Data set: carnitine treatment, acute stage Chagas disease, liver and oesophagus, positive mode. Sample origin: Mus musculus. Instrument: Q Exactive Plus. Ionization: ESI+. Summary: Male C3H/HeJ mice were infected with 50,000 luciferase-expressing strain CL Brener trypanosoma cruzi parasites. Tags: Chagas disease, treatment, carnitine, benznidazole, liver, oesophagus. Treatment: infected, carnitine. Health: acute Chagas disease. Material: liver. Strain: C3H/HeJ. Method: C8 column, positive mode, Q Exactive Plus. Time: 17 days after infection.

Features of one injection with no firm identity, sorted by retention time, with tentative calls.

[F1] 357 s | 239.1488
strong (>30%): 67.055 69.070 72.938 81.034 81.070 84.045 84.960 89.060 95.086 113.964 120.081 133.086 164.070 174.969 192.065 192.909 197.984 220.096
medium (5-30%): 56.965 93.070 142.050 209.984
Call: Small ions: 120.081 C8H10N+, 89.060 C4H9O2+, 84.045 C4H6NO+, 81.070 C6H9+, 81.034 C5H5O+, 69.070 C5H9+, 67.055 C5H7+. Formula: undetermined. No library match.

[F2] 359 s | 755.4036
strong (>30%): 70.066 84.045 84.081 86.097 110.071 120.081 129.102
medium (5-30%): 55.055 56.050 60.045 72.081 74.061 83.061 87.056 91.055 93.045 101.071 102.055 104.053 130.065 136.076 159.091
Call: Small ions: 159.091 C10H11N2+, 130.065 C9H8N+, 120.081 C8H10N+, 110.071 C5H8N3+, 102.055 C4H8NO2+, 101.071 C4H9N2O+, 93.045 C5H5N2+, 91.055 C7H7+, 87.056 C3H7N2O+, 86.097 C5H12N+, 84.081 C5H10N+, 84.045 C4H6NO+, 83.061 C4H7N2+, 74.061 C3H8NO+, 72.081 C4H10N+, 70.066 C4H8N+, 60.045 C2H6NO+, 56.050 C3H6N+, 55.055 C4H7+. Formula: undetermined. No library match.

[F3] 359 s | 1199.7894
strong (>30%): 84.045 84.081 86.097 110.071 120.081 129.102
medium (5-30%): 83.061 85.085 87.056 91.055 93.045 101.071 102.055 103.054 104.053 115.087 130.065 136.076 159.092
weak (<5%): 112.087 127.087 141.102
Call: Small ions: 159.092 C10H11N2+, 130.065 C9H8N+, 120.081 C8H10N+, 115.087 C5H11N2O+, 110.071 C5H8N3+, 103.054 C8H7+, 102.055 C4H8NO2+, 101.071 C4H9N2O+, 93.045 C5H5N2+, 91.055 C7H7+, 87.056 C3H7N2O+, 86.097 C5H12N+, 84.081 C5H10N+, 84.045 C4H6NO+, 83.061 C4H7N2+. Formula: undetermined. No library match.

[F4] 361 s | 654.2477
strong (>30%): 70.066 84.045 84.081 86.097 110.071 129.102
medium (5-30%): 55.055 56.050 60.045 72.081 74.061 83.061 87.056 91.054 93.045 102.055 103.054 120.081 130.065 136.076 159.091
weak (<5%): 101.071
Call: Small ions: 159.091 C10H11N2+, 130.065 C9H8N+, 120.081 C8H10N+, 110.071 C5H8N3+, 103.054 C8H7+, 102.055 C4H8NO2+, 93.045 C5H5N2+, 91.054 C7H7+, 87.056 C3H7N2O+, 86.097 C5H12N+, 84.081 C5H10N+, 84.045 C4H6NO+, 83.061 C4H7N2+, 74.061 C3H8NO+, 72.081 C4H10N+, 70.066 C4H8N+, 60.045 C2H6NO+, 56.050 C3H6N+, 55.055 C4H7+. Candidate ion formulas, none certain: C24H40N5O16+ (100% of fragment height). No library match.

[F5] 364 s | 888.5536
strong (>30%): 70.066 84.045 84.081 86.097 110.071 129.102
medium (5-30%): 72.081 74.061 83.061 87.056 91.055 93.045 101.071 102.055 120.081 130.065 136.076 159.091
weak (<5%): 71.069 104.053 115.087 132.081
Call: Small ions: 159.091 C10H11N2+, 130.065 C9H8N+, 120.081 C8H10N+, 110.071 C5H8N3+, 102.055 C4H8NO2+, 101.071 C4H9N2O+, 93.045 C5H5N2+, 91.055 C7H7+, 87.056 C3H7N2O+, 86.097 C5H12N+, 84.081 C5H10N+, 84.045 C4H6NO+, 83.061 C4H7N2+, 74.061 C3H8NO+, 72.081 C4H10N+, 70.066 C4H8N+. Formula: undetermined. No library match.

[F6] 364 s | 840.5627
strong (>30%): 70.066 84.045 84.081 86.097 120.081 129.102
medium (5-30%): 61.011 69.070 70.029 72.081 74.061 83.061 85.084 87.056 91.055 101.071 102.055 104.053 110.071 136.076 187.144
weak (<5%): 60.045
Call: Small ions: 120.081 C8H10N+, 110.071 C5H8N3+, 102.055 C4H8NO2+, 101.071 C4H9N2O+, 91.055 C7H7+, 87.056 C3H7N2O+, 86.097 C5H12N+, 84.081 C5H10N+, 84.045 C4H6NO+, 83.061 C4H7N2+, 74.061 C3H8NO+, 72.081 C4H10N+, 70.066 C4H8N+, 70.029 C3H4NO+, 69.070 C5H9+. Formula: undetermined. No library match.

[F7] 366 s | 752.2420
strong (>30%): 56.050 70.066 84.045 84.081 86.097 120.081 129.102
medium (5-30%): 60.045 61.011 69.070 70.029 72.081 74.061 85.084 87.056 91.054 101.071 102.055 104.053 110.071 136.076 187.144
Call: Small ions: 120.081 C8H10N+, 110.071 C5H8N3+, 102.055 C4H8NO2+, 101.071 C4H9N2O+, 91.054 C7H7+, 87.056 C3H7N2O+, 86.097 C5H12N+, 84.081 C5H10N+, 84.045 C4H6NO+, 74.061 C3H8NO+, 72.081 C4H10N+, 70.066 C4H8N+, 70.029 C3H4NO+, 69.070 C5H9+, 60.045 C2H6NO+, 56.050 C3H6N+. Formula: undetermined. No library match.

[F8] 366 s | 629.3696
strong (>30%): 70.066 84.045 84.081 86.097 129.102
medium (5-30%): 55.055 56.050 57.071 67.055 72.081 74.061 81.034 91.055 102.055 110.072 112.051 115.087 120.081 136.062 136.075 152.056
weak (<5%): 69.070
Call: Small ions: 120.081 C8H10N+, 115.087 C5H11N2O+, 112.051 C4H6N3O+, 102.055 C4H8NO2+, 91.055 C7H7+, 86.097 C5H12N+, 84.081 C5H10N+, 84.045 C4H6NO+, 81.034 C5H5O+, 74.061 C3H8NO+, 72.081 C4H10N+, 70.066 C4H8N+, 67.055 C5H7+, 57.071 C4H9+, 56.050 C3H6N+, 55.055 C4H7+. Formula: undetermined. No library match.
